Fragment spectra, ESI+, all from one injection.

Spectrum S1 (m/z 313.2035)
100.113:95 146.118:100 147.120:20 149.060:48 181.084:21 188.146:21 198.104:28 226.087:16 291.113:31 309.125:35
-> Fragments with one fitting formula: 100.113 C6H14N+. Ranked ion formulas (unconfirmed): C16H30N2O2P+ (52% of fragment height). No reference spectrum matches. Observed at 180 s.

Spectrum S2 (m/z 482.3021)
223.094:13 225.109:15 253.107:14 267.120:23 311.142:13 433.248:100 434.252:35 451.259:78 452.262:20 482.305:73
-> Neutral losses: CH5N to 451.259. No formula scored well. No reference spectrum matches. Observed at 208 s.

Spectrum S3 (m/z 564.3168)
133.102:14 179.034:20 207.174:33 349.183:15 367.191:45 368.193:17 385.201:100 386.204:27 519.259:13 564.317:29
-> Neutral losses: C2H7N to 519.259. Fragments with one fitting formula: 133.102 C10H13+. No formula scored well. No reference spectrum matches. Observed at 209 s.

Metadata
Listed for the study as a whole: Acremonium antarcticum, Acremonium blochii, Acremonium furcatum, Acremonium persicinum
Mass spectrometer: impact HD
Preparation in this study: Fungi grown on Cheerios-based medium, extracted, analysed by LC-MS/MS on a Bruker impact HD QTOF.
Study design: Fungal isolates from a culture collection were grown on a Cheerios-based medium and profiled by LC-MS/MS for molecular networking. The runs include many fungal isolates, medium-only Cheerios controls, blanks and pooled QC.
Method: LC-MS/MS, Bruker impact HD
Medium: Cheerios-based medium
Data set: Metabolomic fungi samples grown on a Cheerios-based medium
Keywords: Metabolomic, fungi, Microbes, Cheerios
Accession: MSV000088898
